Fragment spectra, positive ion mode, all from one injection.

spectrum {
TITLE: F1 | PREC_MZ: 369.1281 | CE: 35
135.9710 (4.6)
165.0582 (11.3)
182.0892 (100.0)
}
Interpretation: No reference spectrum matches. No formula scored well. It comes off at 24.0 min.

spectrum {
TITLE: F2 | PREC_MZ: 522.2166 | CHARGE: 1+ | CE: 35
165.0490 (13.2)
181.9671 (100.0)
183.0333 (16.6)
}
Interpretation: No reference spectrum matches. No formula scored well. It comes off at 23.9 min.

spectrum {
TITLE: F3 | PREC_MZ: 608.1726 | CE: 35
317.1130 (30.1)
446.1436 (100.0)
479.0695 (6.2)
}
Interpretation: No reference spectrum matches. Candidate ion formulas, none certain: C26H30N3O14+ (score 0.49, explains 70%). It comes off at 25.4 min.

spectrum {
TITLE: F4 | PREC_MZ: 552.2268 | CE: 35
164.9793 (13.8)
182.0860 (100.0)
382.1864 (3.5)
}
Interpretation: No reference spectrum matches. Candidate ion formulas, none certain: C20H40N3NaO11P+ (score 0.17, explains 100%). The spectrum may be mixed. It comes off at 23.7 min.

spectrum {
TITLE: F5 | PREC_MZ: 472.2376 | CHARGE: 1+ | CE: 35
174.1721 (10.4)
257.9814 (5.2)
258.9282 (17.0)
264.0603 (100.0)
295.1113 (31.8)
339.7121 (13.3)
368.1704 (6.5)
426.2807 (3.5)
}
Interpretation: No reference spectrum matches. Candidate ion formulas, none certain: C18H35N5NaO8+ (score 0.13, explains 59%). By mass alone: 174.1721 C7H20N5+. It comes off at 22.6 min.

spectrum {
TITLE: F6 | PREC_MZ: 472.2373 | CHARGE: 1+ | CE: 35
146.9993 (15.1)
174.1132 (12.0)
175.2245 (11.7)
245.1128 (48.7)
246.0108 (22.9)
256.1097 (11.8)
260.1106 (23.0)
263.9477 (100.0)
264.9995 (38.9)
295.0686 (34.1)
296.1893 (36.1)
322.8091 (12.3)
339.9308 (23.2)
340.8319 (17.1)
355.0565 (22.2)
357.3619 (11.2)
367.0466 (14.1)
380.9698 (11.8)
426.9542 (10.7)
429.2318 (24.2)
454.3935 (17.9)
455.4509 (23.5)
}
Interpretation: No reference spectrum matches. No formula scored well. Mass differences fit HNCO to 429.2318. By mass alone: 174.1132 C8H16NO3+. It comes off at 24.7 min.

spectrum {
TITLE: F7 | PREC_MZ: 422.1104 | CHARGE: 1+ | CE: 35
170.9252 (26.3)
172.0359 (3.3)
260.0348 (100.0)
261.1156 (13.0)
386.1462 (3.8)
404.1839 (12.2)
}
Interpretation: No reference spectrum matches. Candidate ion formulas, none certain: C14H27NNaO8P2+ (score 0.12, explains 73%). It comes off at 25.6 min.

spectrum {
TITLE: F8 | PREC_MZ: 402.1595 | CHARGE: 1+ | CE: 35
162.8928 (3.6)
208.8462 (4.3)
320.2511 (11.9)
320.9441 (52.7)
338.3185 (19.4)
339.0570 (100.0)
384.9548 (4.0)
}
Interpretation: Best ion formula, uncertain: C19H24N5O3S+. Some main peaks are unassigned, so the spectrum may be mixed. It comes off at 21.6 min.

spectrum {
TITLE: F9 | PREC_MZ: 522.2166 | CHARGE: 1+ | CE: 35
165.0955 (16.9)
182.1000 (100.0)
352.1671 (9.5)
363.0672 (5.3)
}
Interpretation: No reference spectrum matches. Candidate ion formulas, none certain: C18H42N3O8P2S+ (score 0.16, explains 92%). It comes off at 22.6 min.

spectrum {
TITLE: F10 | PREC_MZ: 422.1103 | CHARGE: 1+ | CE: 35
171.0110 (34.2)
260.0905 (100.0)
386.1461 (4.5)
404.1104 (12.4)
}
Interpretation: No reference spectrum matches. Candidate ion formulas, none certain: C18H21N3O7P+ (score 0.38, explains 65%). It comes off at 23.3 min.

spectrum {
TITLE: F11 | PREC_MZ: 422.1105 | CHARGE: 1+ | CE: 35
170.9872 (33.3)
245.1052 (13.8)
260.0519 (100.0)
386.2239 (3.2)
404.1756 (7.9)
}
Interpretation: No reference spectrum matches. Candidate ion formulas, none certain: C18H21N3O7P+ (score 0.78, explains 75%). If right, neutral C18H20N3O7P, [M+H]+. It comes off at 25.5 min.

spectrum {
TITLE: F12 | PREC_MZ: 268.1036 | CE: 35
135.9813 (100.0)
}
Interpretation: Best ion formula, uncertain: C10H14N5O4+. This scan alone may not settle the call. Some main peaks are unassigned, so the spectrum may be mixed. It comes off at 24.4 min.

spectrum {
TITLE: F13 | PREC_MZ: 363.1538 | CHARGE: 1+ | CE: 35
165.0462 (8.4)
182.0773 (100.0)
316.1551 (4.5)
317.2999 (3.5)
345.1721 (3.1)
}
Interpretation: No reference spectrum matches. No formula scored well. It comes off at 24.0 min.

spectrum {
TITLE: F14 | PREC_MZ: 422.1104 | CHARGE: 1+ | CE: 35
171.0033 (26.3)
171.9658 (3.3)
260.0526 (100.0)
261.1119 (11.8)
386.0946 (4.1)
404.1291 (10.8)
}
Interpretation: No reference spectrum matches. No formula scored well. It comes off at 25.6 min.

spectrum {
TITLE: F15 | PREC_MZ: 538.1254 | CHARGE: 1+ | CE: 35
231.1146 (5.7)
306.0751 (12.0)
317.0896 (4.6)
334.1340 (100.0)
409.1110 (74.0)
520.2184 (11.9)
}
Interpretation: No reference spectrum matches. Candidate ion formulas, none certain: C32H21NNaO6+ (score 0.09, explains 86%). It comes off at 23.4 min.

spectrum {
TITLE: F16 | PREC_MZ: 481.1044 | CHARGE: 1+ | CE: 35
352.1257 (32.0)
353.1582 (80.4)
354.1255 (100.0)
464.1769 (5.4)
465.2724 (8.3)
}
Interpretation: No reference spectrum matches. Candidate ion formulas, none certain: C19H26KN2O8S+ (score 0.24, explains 80%). It comes off at 24.1 min.

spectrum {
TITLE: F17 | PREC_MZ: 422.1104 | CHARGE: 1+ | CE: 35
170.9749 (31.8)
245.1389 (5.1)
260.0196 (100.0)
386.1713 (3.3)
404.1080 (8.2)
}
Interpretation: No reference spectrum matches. Candidate ion formulas, none certain: C16H24NO10S+ (score 0.15, explains 75%). It comes off at 25.6 min.

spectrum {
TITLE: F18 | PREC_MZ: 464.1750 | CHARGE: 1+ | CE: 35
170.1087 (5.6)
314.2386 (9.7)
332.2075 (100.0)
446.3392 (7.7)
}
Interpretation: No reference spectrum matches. Candidate ion formulas, none certain: C19H30NO12+ (score 0.35, explains 63%). It comes off at 23.4 min.

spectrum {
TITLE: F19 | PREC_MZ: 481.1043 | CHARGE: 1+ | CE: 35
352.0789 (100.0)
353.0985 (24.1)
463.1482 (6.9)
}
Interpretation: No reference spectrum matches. Candidate ion formulas, none certain: C22H22N2NaO7S+ (score 0.24, explains 80%). It comes off at 24.0 min.

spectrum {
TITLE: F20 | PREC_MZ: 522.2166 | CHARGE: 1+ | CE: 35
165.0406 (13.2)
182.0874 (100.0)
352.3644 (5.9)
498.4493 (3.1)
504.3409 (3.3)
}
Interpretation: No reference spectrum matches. Candidate ion formulas, none certain: C25H31F3N5O2S+ (score 0.10, explains 67%). By mass alone: 165.0406 C6H5N4O2+. It comes off at 23.2 min.

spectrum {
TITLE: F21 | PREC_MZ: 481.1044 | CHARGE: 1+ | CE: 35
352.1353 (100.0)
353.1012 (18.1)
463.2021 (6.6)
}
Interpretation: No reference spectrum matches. Candidate ion formulas, none certain: C22H22N2NaO7S+ (score 0.11, explains 76%). It comes off at 24.6 min.

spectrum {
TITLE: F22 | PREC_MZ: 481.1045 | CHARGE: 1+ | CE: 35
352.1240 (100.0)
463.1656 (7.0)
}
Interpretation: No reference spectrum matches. Candidate ion formulas, none certain: C22H22N2NaO7S+ (score 0.16, explains 85%). It comes off at 24.4 min.

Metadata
Listed for the study as a whole: Petroselinum crispum, blank sample
MS platform: LTQ-FT (Thermo Fisher Scientific)
Run details: treatment: cultivation shelf grown; organism: Petroselinum crispum; cultivar: Paramount; tissue: root
Study: LC-MS analysis of parsley
Repository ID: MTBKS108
